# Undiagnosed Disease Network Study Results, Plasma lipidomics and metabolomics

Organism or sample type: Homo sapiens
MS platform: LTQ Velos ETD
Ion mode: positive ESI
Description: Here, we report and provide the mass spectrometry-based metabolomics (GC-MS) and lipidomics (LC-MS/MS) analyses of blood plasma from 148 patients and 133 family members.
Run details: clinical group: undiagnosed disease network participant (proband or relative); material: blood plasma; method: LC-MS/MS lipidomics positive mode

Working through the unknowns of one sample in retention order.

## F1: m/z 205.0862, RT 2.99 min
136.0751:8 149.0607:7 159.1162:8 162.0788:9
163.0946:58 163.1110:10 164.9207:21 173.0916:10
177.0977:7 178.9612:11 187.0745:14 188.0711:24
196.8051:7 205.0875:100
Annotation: Tentative composition C12H13O3+. This scan alone may not settle the call.

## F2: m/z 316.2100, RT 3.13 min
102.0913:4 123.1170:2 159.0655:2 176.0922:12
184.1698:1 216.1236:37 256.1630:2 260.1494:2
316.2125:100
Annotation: Tentatively COC(=O)CCC(=O)OCCN1C(C)(C)CC(O)CC1(C)C (C16H29NO5, [M+H]+).
Peak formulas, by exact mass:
  102.0913 C5H12NO+
  123.1170 C9H15+ (loss of C7H15NO5)
  159.0655 C7H11O4+ (loss of C9H19NO)
  176.0922 C7H14NO4+ (loss of C9H16O)
  216.1236 C10H18NO4+ (loss of C6H12O)
  260.1494 C12H22NO5+ (loss of C4H8)
  316.2125 C16H30NO5+ precursor
Structure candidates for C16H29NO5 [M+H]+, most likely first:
  COC(=O)CCC(=O)OCCN1C(C)(C)CC(O)CC1(C)C 0.64
  C=C(CC(=O)OC)OOCCN1C(C)(C)CC(O)CC1(C)C 0.06
  COC(=O)CCC(=O)OCCN1C(C)(C)CCC(O)C1(C)C 0.03
  not listed 0.27

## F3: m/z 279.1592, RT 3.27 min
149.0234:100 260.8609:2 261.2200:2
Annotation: [M+H]+ of C16H22O4; a weak lead is Dibutyl phthalate, CCCCOC(=O)c1ccccc1C(=O)OCCCC or something close to it. Class: Benzene and substituted derivatives.
Peak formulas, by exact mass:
  149.0234 C8H5O3+ (loss of C8H18O)
Structure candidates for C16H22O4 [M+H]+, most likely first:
  Dibutyl phthalate, CCCCOC(=O)c1ccccc1C(=O)OCCCC 0.52
  Diisobutyl phthalate, CC(C)COC(=O)c1ccccc1C(=O)OCC(C)C 0.07
  MEHP, CCCCC(CC)COC(=O)c1ccccc1C(=O)O 0.05
  not listed 0.36

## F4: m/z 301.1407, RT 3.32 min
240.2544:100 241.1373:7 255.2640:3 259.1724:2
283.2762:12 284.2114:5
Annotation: Composition C16H22NaO4+; not identified further. Another ion of the same compound would help confirm this. Much of the strong signal is not assigned to this ion.

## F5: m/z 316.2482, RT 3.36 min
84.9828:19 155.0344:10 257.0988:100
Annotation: Tentative composition C17H34NO4+. This scan alone may not settle the call. Much of the strong signal is not assigned to this ion.

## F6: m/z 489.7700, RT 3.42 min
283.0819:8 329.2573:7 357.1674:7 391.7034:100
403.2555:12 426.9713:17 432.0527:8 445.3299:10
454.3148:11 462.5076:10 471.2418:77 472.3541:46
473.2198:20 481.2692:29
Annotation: Likely inorganic or metal-containing ion. This scan alone may not settle the call.

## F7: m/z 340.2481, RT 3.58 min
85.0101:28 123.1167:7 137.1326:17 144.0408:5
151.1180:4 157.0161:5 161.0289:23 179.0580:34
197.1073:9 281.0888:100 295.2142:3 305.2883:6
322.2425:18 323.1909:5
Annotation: Tentative composition C19H34NO4+. Much of the strong signal is not assigned to this ion.

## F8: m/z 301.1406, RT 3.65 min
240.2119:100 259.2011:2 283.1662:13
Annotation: Composition C16H22NaO4+; not identified further. Another ion of the same compound would help confirm this. Much of the strong signal is not assigned to this ion.

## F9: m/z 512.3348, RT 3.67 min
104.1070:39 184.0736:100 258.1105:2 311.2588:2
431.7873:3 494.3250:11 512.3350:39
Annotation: A weak lead: LPC 16:0;O, C24H50NO8P, [M+H]+.
Peak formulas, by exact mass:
  104.1070 C5H14NO+
  184.0736 C5H15NO4P+
  494.3250 C24H49NO7P+ (loss of H2O)
  512.3350 C24H51NO8P+ precursor

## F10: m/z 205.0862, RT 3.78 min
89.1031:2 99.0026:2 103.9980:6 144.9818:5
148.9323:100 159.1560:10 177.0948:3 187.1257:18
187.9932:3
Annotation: Tentative composition C12H13O3+. This scan alone may not settle the call. Much of the strong signal is not assigned to this ion.

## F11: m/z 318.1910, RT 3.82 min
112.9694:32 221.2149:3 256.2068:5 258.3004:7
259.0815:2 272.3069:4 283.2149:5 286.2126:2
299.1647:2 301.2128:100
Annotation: Tentative composition C15H28NO6+. This scan alone may not settle the call. Much of the strong signal is not assigned to this ion.

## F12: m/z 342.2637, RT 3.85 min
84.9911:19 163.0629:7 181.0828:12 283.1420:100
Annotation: Tentative composition C19H36NO4+. This scan alone may not settle the call. Much of the strong signal is not assigned to this ion.

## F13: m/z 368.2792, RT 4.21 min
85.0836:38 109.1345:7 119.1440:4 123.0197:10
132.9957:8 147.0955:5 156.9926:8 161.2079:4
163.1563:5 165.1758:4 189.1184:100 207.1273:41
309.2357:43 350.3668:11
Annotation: Tentative composition C21H38NO4+. This scan alone may not settle the call. Much of the strong signal is not assigned to this ion.

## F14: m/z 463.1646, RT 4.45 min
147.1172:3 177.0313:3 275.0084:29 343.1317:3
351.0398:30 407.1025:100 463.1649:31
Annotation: Ranked ion formulas (unconfirmed): C20H33O8P2+ 0.14. Losses from the precursor: C4H8 to 407.1025.

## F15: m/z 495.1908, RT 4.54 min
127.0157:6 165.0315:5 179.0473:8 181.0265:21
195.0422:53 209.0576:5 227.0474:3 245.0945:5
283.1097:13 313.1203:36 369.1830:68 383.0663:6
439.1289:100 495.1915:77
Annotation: Ranked ion formulas (unconfirmed): C21H37O9P2+ 0.56. If right, neutral C21H36O9P2, [M+H]+. Assuming C21H37O9P2+: main product ions: 439.1289 C17H29O9P2+, 383.0663 C13H21O9P2+, 369.1830 C19H30O5P+, 313.1203 C15H22O5P+, 283.1097 C14H20O4P+, 245.0945 C11H18O4P+, 209.0576 C7H14O5P+, 195.0422 C6H12O5P+, 181.0265 C5H10O5P+, 179.0473 C6H12O4P+, 165.0315 C5H10O4P+, 127.0157 C2H8O4P+. Losses from the precursor: C4H8 to 439.1289.

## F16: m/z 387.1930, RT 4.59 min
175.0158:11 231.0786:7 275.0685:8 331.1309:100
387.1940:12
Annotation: Tentative composition C22H23N6O+. Possibly formed in the source.
Peak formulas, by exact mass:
  331.1309 C18H15N6O+ (loss of C4H8)
  387.1940 C22H23N6O+ precursor

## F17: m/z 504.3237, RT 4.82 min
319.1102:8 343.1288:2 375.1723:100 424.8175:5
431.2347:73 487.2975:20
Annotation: Tentative composition C29H47NO4P+.
Peak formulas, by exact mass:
  319.1102 C17H20O4P+ (loss of C12H27N)
  375.1723 C21H28O4P+ (loss of C8H19N)
  431.2347 C25H36O4P+ (loss of C4H11N)
  487.2975 C29H44O4P+ (loss of NH3)
Structure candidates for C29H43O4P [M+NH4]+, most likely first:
  CC(C)(C)c1cc2c(c(C(C)(C)C)c1)OP(=O)(O)Oc1c(cc(C(C)(C)C)cc1C(C)(C)C)C2 0.47
  not listed 0.53

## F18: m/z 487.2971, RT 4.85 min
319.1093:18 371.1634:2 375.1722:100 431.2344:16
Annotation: Tentatively CC(C)(C)c1cc2c(c(C(C)(C)C)c1)OP(=O)(O)Oc1c(cc(C(C)(C)C)cc1C(C)(C)C)C2 (C29H43O4P, [M+H]+). Class: Organic phosphoric acids and derivatives.
Peak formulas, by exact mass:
  319.1093 C17H20O4P+ (loss of C12H24)
  375.1722 C21H28O4P+ (loss of C8H16)
  431.2344 C25H36O4P+ (loss of C4H8)
Structure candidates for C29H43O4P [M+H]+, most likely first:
  CC(C)(C)c1cc2c(c(C(C)(C)C)c1)OP(=O)(O)Oc1c(cc(C(C)(C)C)cc1C(C)(C)C)C2 0.52
  not listed 0.48

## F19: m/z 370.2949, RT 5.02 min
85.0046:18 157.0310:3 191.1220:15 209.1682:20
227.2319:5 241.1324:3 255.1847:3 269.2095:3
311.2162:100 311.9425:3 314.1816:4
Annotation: Tentative composition C21H40NO4+. This scan alone may not settle the call. Much of the strong signal is not assigned to this ion.

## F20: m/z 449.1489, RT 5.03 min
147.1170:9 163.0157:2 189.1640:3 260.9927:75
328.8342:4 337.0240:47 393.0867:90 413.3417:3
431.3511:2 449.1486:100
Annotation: Ranked ion formulas (unconfirmed): C19H31O8P2+ 0.15. Losses from the precursor: C4H8 to 393.0867. Small ions: 147.1170 C11H15+.

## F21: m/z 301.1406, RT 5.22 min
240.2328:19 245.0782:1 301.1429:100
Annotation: Composition C16H22NaO4+; not identified further. Another ion of the same compound would help confirm this.

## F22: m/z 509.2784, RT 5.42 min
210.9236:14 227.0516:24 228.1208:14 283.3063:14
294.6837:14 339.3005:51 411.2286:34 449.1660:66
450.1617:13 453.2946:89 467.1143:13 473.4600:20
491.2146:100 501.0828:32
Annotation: Composition C29H43NaO4P+; not identified further. Another ion of the same compound would help confirm this.

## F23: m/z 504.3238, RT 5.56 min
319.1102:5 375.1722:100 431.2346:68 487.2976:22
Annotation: Tentative composition C29H47NO4P+.
Peak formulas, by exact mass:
  319.1102 C17H20O4P+ (loss of C12H27N)
  375.1722 C21H28O4P+ (loss of C8H19N)
  431.2346 C25H36O4P+ (loss of C4H11N)
  487.2976 C29H44O4P+ (loss of NH3)
Structure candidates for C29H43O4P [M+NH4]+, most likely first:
  CC(C)(C)c1cc2c(c(C(C)(C)C)c1)OP(=O)(O)Oc1c(cc(C(C)(C)C)cc1C(C)(C)C)C2 0.47
  not listed 0.53

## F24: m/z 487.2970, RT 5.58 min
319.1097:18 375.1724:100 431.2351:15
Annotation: Tentatively CC(C)(C)c1cc2c(c(C(C)(C)C)c1)OP(=O)(O)Oc1c(cc(C(C)(C)C)cc1C(C)(C)C)C2 (C29H43O4P, [M+H]+). Class: Organic phosphoric acids and derivatives.
Peak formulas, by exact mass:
  319.1097 C17H20O4P+ (loss of C12H24)
  375.1724 C21H28O4P+ (loss of C8H16)
  431.2351 C25H36O4P+ (loss of C4H8)
Structure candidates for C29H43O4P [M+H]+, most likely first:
  CC(C)(C)c1cc2c(c(C(C)(C)C)c1)OP(=O)(O)Oc1c(cc(C(C)(C)C)cc1C(C)(C)C)C2 0.54
  CC(C)(C)c1ccc2c(C(C)(C)C)c1Cc1c(C(C)(C)C)ccc(c1C(C)(C)C)OP(=O)(O)O2 0.04
  COP1(=O)Oc2c(cc(C(C)(C)C)cc2C(C)(C)C)-c2cc(C(C)(C)C)cc(C(C)(C)C)c2O1 0.04
  CC(C)(C)c1cc2c(c(C(C)(C)C)c1)Cc1c(cc(C(C)(C)C)cc1C(C)(C)C)OP(=O)(O)O2 0.04
  not listed 0.34

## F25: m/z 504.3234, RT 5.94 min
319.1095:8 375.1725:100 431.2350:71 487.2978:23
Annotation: Tentative composition C29H47NO4P+.
Peak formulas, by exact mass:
  319.1095 C17H20O4P+ (loss of C12H27N)
  375.1725 C21H28O4P+ (loss of C8H19N)
  431.2350 C25H36O4P+ (loss of C4H11N)
  487.2978 C29H44O4P+ (loss of NH3)
Structure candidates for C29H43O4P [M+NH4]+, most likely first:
  CC(C)(C)c1cc2c(c(C(C)(C)C)c1)OP(=O)(O)Oc1c(cc(C(C)(C)C)cc1C(C)(C)C)C2 0.47
  not listed 0.53

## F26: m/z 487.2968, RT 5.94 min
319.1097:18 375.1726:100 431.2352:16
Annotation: Tentatively CC(C)(C)c1cc2c(c(C(C)(C)C)c1)OP(=O)(O)Oc1c(cc(C(C)(C)C)cc1C(C)(C)C)C2 (C29H43O4P, [M+H]+). Class: Organic phosphoric acids and derivatives.
Peak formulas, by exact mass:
  319.1097 C17H20O4P+ (loss of C12H24)
  375.1726 C21H28O4P+ (loss of C8H16)
  431.2352 C25H36O4P+ (loss of C4H8)
Structure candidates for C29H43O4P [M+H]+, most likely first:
  CC(C)(C)c1cc2c(c(C(C)(C)C)c1)OP(=O)(O)Oc1c(cc(C(C)(C)C)cc1C(C)(C)C)C2 0.54
  CC(C)(C)c1ccc2c(C(C)(C)C)c1Cc1c(C(C)(C)C)ccc(c1C(C)(C)C)OP(=O)(O)O2 0.04
  COP1(=O)Oc2c(cc(C(C)(C)C)cc2C(C)(C)C)-c2cc(C(C)(C)C)cc(C(C)(C)C)c2O1 0.04
  CC(C)(C)c1cc2c(c(C(C)(C)C)c1)Cc1c(cc(C(C)(C)C)cc1C(C)(C)C)OP(=O)(O)O2 0.04
  not listed 0.34

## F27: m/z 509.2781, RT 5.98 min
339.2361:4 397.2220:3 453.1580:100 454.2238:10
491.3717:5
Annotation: Composition C29H43NaO4P+; not identified further. Another ion of the same compound would help confirm this.

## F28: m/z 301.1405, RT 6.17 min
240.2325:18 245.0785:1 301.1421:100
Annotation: Composition C16H22NaO4+; not identified further. Another ion of the same compound would help confirm this.

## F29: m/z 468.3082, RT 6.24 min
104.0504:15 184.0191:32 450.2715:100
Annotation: Composition C22H47NO7P+; not identified further. This scan alone may not settle the call.
